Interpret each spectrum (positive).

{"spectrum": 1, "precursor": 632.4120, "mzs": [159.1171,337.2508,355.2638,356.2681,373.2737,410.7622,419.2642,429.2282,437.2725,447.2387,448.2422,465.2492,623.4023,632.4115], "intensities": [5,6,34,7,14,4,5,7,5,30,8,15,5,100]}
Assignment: Small ions: 159.1171 C12H15+. No confident formula. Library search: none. It comes off at 5.6 min.

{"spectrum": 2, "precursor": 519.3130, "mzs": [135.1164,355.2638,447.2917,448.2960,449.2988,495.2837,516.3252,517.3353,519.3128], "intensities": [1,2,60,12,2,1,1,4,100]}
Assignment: Likely formula C24H48O10 ([M+Na]+, ion C24H48NaO10+). Likely class: Carboxylic acids and derivatives. A better scan would help confirm this. Estimated probability 0.79. It comes off at 5.7 min.
Structure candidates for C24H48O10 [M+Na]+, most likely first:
- CC(O)COC(C)COC(C)COC(C)COC(C)COC(C)COC(C)COCCC(=O)O 0.16
- CC(O)COC(C)COC(C)COC(C)COC(C)COC(C)COC(C)COC(C)C(=O)O (in silico) 0.03
- other 0.81

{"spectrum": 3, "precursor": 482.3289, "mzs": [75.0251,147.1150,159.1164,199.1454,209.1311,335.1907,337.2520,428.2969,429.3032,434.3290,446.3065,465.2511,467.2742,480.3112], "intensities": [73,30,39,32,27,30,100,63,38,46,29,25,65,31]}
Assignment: Likely formula C27H47NO4S ([M+H]+, ion C27H48NO4S+). Likely class: Steroids and steroid derivatives. A better scan would help confirm this. Estimated probability 0.89. It comes off at 5.7 min.
Fragment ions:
- 75.0251 C3H7S+
- 159.1164 C12H15+
- 209.1311 C16H17+
- 335.1907 C19H29NO2S+•
- 337.2520 C24H33O+
- 428.2969 C27H42NOS+ loss of 3 H2O
- 429.3032 C24H45O4S+ loss of C3H3N
- 446.3065 C27H44NO2S+ loss of 2 H2O
Structure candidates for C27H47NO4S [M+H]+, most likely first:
- CSCCNC(=O)CCC(C)C1CCC2C3C(O)C(O)C4CC(O)CCC4(C)C3CCC12C 0.45
- CSCCNC(=O)CCC(C)C1CCC2C3C(O)CC4CC(O)CCC4(C)C3CC(O)C12C 0.10
- CSCCNC1CCC2(C)C(C1)CC(O)C1C2CC(O)C2(C)C(C(C)CCC(=O)O)CCC12 0.04
- other 0.41

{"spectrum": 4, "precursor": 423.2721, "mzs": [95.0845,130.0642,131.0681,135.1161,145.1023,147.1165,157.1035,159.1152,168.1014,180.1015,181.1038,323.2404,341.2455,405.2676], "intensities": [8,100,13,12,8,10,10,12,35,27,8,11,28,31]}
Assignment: Ion formula C24H39O6+; adduct and structure open. A better scan would help confirm this. Some main peaks are unassigned, so the spectrum may be mixed. It comes off at 5.8 min.

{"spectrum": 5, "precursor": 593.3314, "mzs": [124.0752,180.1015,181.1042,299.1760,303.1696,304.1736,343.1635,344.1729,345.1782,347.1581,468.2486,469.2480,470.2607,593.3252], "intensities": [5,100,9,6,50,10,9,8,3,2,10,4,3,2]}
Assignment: [M+H]+ of C33H44N4O6; best candidate, uncertain: Urobilinogen, CCC1=C(C)C(Cc2[nH]c(Cc3[nH]c(CC4NC(=O)C(C)=C4CC)c(C)c3CCC(=O)O)c(CCC(=O)O)c2C)NC1=O. Likely class: Tetrapyrroles and derivatives. Estimated probability 0.65. It comes off at 6.0 min.
Fragment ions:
- 124.0752 C7H10NO+
- 180.1015 C10H14NO2+
- 299.1760 C18H23N2O2+
- 303.1696 C17H23N2O3+
- 343.1635 C19H23N2O4+
- 344.1729 C22H22N3O+
- 469.2480 C30H33N2O3+
- 593.3252 precursor
Structure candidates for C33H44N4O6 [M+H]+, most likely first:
- Urobilinogen, CCC1=C(C)C(Cc2[nH]c(Cc3[nH]c(CC4NC(=O)C(C)=C4CC)c(C)c3CCC(=O)O)c(CCC(=O)O)c2C)NC1=O 0.65
- CCC1=C(C)C(Cc2[nH]c(Cc3[nH]c(CC4NC(=O)C(CC)=C4C)c(C)c3CCC(=O)O)c(CCC(=O)O)c2C)NC1=O 0.06
- other 0.29

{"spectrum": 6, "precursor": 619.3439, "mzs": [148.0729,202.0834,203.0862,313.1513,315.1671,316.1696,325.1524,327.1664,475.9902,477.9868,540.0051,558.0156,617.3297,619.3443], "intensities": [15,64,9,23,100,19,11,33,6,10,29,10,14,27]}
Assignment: [M+Na]+ of C33H48N4O6, probably Stercobilinogen, CCC1C(=O)NC(Cc2[nH]c(Cc3[nH]c(CC4NC(=O)C(C)C4CC)c(C)c3CCC(=O)O)c(CCC(=O)O)c2C)C1C. Estimated probability 0.71. It comes off at 6.1 min.
Fragment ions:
- 148.0729 C7H11NNaO+
- 202.0834 C10H13NNaO2+
- 619.3443 precursor
Structure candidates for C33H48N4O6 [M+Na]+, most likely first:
- Stercobilinogen, CCC1C(=O)NC(Cc2[nH]c(Cc3[nH]c(CC4NC(=O)C(C)C4CC)c(C)c3CCC(=O)O)c(CCC(=O)O)c2C)C1C 0.71
- other 0.29

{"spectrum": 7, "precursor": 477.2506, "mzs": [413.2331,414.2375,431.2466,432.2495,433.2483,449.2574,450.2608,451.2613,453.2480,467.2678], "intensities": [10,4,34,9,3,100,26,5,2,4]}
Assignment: Losses from the precursor: CH2O2 to 431.2466. Formula candidates: C25H38N2O5P+, score 0.40. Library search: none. It comes off at 6.1 min.

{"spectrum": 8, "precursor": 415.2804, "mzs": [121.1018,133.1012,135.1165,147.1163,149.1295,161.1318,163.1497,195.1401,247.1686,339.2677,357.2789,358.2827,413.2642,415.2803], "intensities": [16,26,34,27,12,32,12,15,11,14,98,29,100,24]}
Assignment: Ion formula C24H40NaO4+; adduct and structure open. Likely class: Steroids and steroid derivatives. Estimated probability 1.00. It comes off at 6.3 min.
Fragment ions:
- 121.1018 C9H13+
- 133.1012 C10H13+
- 135.1165 C10H15+
- 147.1163 C11H15+
- 161.1318 C12H17+
- 247.1686 C16H23O2+
- 339.2677 C24H35O+ loss of H5NaO3
- 357.2789 C24H37O2+ loss of H3NaO2
- 415.2803 precursor

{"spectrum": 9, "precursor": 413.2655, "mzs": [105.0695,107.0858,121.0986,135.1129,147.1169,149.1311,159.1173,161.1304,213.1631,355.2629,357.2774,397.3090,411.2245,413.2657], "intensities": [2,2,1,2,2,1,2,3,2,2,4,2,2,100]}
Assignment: Best ion formula, uncertain: C24H38NaO4+. Estimated probability 0.74. It comes off at 6.3 min.
Fragment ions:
- 105.0695 C8H9+
- 107.0858 C8H11+
- 147.1169 C11H15+
- 149.1311 C11H17+
- 213.1631 C16H21+
- 355.2629 C24H35O2+ loss of H3NaO2
- 413.2657 precursor
Structure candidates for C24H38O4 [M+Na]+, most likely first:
- CC(CCC(=O)O)C1CCC2C3CC(=O)C4CC(O)CCC4(C)C3CCC12C 0.10
- 7alpha-hydroxy-3-oxo-5beta-cholan-24-oate, CC(CCC(=O)O)C1CCC2C3C(O)CC4CC(=O)CCC4(C)C3CCC12C 0.08
- Apocholic acid, CC(CCC(=O)O)C1CCC2=C3CCC4CC(O)CCC4(C)C3CC(O)C21C 0.08
- other 0.74

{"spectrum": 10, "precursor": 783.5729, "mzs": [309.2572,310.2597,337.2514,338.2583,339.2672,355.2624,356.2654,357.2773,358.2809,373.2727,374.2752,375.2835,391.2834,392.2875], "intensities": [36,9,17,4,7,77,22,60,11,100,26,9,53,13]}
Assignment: Best ion formula, uncertain: C48H79O8+. A better scan would help confirm this. Estimated probability 0.62. It comes off at 6.3 min.
Fragment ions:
- 309.2572 C23H33+
- 337.2514 C24H33O+
- 339.2672 C24H35O+
- 355.2624 C24H35O2+
- 357.2773 C24H37O2+
- 373.2727 C24H37O3+
- 391.2834 C24H39O4+
Structure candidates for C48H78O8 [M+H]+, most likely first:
- CC(CCC(=O)O)C1CCC2C3C(O)CC4CC(OC(=O)CCC(C)C5CCC6C7C(O)CC8CC(O)CCC8(C)C7CC(O)C56C)CCC4(C)C3CCC12C 0.18
- CC(CCC(=O)OC1CCC2(C)C(C1)CC(O)C1C2CC(O)C2(C)C(C(C)CCC(=O)O)CCC12)C1CCC2C3CCC4CC(O)CCC4(C)C3CC(O)C12C 0.05
- CC(CCC(=O)OC1CCC2(C)C(C1)CC(O)C1C2CC(O)C2(C)C(C(C)CCC(=O)O)CCC12)C1CCC2C3C(O)CC4CC(O)CCC4(C)C3CCC12C 0.05
- other 0.72

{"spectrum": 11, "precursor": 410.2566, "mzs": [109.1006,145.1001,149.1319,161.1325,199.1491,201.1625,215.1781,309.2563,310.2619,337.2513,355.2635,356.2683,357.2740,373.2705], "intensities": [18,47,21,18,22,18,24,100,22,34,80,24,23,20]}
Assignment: Small ions: 161.1325 C12H17+, 149.1319 C11H17+, 145.1001 C11H13+, 109.1006 C8H13+. No confident formula. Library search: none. It comes off at 6.3 min.

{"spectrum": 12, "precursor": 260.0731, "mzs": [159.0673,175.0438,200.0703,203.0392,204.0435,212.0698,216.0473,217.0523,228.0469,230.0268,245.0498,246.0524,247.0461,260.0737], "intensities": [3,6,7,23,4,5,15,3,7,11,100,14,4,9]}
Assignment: Likely formula C14H13NO2S ([M+H]+, ion C14H14NO2S+). Estimated probability 0.88. It comes off at 6.5 min.
Fragment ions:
- 200.0703 C12H10NO2+ loss of C2H4S
- 203.0392 C11H9NOS+•
- 212.0698 C13H10NO2+ loss of CH4S
- 216.0473 C12H10NOS+ loss of C2H4O
- 228.0469 C13H10NOS+ loss of CH4O
- 230.0268 C12H8NO2S+ loss of C2H6
- 245.0498 C13H11NO2S+•
- 260.0737 precursor

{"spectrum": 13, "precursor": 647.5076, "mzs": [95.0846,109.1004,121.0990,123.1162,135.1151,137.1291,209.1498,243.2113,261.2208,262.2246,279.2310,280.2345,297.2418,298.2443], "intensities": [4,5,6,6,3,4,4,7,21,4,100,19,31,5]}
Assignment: Best ion formula, uncertain: C36H71O9+. Estimated probability 0.57. It comes off at 6.6 min.
Fragment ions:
- 109.1004 C8H13+
- 123.1162 C9H15+
- 243.2113 C18H27+
- 261.2208 C18H29O+
- 279.2310 C18H31O2+
- 297.2418 C18H33O3+

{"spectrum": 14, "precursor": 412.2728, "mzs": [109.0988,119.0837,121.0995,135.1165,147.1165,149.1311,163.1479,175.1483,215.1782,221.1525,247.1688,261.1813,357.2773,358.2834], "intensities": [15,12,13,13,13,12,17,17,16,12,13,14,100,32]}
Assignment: Small ions: 163.1479 C12H19+, 147.1165 C11H15+, 135.1165 C10H15+. No confident formula. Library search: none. It comes off at 6.7 min.

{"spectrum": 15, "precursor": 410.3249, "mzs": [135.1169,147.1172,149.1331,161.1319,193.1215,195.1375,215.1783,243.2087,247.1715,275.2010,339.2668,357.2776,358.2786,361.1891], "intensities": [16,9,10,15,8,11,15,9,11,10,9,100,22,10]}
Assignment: Likely ChenoDeoxyCholic acid, CC(CCC(=O)O)C1CCC2C3C(O)CC4CC(O)CCC4(C)C3CCC12C or a close isomer (C24H40O4, [M+NH4]+). Likely class: Steroids and steroid derivatives. Estimated probability 0.82. It comes off at 6.7 min.
Fragment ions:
- 135.1169 C10H15+
- 147.1172 C11H15+
- 161.1319 C12H17+
- 193.1215 C12H17O2+
- 195.1375 C12H19O2+
- 215.1783 C16H23+
- 339.2668 C24H35O+ loss of H9NO3
- 357.2776 C24H37O2+ loss of 2 H2O + NH3
Structure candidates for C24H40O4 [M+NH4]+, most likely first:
- Deoxycholic acid, CC(CCC(=O)O)C1CCC2C3CCC4CC(O)CCC4(C)C3CC(O)C12C 0.20
- Hyodeoxycholic acid, CC(CCC(=O)O)C1CCC2C3CC(O)C4CC(O)CCC4(C)C3CCC12C 0.15
- ChenoDeoxyCholic acid, CC(CCC(=O)O)C1CCC2C3C(O)CC4CC(O)CCC4(C)C3CCC12C 0.11
- CC(CCC(=O)O)C1CCC2C3CCC4CC(O)CCC4(C)C3C(O)CC12C 0.07
- 1beta,3alpha-Dihydroxy-5beta-cholan-24-oic Acid, CC(CCC(=O)O)C1CCC2C3CCC4CC(O)CC(O)C4(C)C3CCC12C 0.04
- other 0.43

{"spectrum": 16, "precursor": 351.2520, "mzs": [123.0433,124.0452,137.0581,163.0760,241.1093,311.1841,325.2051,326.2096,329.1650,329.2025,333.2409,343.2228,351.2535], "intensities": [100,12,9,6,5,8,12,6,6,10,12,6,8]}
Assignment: Losses from the precursor: H2O to 333.2409. Formula candidates: C21H35O4+, score 0.79. Top candidate: [M+H]+ of C21H34O4. Under C21H35O4+: peaks explained: 333.2409 C21H33O3+, 123.0433 C7H7O2+. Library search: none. It comes off at 7.1 min.

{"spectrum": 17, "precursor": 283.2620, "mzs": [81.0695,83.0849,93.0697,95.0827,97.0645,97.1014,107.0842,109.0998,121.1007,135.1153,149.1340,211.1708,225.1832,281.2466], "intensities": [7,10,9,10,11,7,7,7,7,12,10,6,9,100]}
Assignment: Ion formula C18H35O2+; adduct and structure open. It comes off at 7.6 min.

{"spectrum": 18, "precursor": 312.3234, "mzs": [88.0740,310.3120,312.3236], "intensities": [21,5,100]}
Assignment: Best ion formula, uncertain: C20H42NO+. A better scan would help confirm this. It comes off at 9.3 min.

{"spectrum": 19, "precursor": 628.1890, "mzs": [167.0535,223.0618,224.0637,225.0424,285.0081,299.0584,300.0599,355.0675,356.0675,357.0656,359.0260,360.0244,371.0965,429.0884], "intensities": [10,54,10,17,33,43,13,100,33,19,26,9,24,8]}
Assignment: Likely siloxane background ion. Estimated probability 0.95. It comes off at 9.4 min.

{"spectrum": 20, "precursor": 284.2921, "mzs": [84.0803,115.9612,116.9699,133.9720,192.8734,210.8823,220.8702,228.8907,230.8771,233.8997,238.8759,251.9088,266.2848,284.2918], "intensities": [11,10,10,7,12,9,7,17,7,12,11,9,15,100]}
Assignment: Likely formula C18H37NO ([M+H]+, ion C18H38NO+). It comes off at 9.7 min.

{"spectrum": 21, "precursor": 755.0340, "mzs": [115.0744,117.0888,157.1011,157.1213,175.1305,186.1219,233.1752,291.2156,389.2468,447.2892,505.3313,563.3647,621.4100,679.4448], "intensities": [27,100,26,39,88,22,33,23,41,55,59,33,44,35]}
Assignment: Small ions: 157.1011 C12H13+. No confident formula. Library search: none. It comes off at 9.8 min.

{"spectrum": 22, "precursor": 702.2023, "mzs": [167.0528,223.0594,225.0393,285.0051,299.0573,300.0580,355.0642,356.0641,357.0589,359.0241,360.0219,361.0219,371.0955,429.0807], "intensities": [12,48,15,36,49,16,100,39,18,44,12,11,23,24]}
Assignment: Likely siloxane background ion. Estimated probability 0.95. It comes off at 9.9 min.

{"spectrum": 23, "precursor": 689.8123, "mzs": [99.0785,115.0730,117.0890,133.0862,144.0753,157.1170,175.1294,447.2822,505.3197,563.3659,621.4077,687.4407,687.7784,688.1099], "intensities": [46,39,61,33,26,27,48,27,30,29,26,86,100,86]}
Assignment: Small ions: 144.0753 C5H10N3O2+, 133.0862 C6H13O3+. Possible markers: 133.0862 (polyethylene glycol unit). No confident formula. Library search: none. It comes off at 10.3 min.

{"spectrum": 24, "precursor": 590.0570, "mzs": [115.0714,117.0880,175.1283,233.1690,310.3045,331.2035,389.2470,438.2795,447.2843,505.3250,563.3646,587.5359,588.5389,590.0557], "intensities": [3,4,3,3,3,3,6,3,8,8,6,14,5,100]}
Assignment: Likely inorganic or metal-containing ion. A better scan would help confirm this. Estimated probability 0.76. It comes off at 10.7 min.

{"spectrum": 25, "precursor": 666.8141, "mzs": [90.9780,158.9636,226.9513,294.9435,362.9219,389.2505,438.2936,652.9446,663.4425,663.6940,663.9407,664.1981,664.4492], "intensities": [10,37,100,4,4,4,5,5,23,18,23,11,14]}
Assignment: Likely inorganic or metal-containing ion. Estimated probability 0.80. It comes off at 12.2 min.

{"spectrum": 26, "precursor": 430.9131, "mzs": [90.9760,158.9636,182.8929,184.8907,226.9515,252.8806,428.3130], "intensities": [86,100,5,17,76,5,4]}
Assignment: Likely salt cluster ion: C6H6O12Na7+. Estimated probability 0.84. It comes off at 12.3 min.

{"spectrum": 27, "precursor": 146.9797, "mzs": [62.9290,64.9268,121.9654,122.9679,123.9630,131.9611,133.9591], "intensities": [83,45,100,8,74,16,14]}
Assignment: Likely inorganic or metal-containing ion. Estimated probability 0.80. It comes off at 12.3 min.

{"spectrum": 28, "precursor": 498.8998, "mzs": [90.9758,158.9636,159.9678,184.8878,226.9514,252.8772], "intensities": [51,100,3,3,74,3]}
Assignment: Likely salt cluster ion: C7H3O10F6Na6+. Estimated probability 0.96. It comes off at 12.3 min.

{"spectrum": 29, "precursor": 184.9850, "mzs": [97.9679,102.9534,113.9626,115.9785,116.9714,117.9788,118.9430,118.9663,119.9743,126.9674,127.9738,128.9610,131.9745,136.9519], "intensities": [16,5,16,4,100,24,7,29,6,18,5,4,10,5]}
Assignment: Likely inorganic or metal-containing ion. Estimated probability 0.80. It comes off at 12.4 min.

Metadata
Species: Rattus norvegicus
Instrument: impact
Study design: Untargeted LC-MS/MS metabolomics of rat cecal contents arranged in a 96-deep-well plate, with blank wells interleaved between samples.
Material: cecal content
Method: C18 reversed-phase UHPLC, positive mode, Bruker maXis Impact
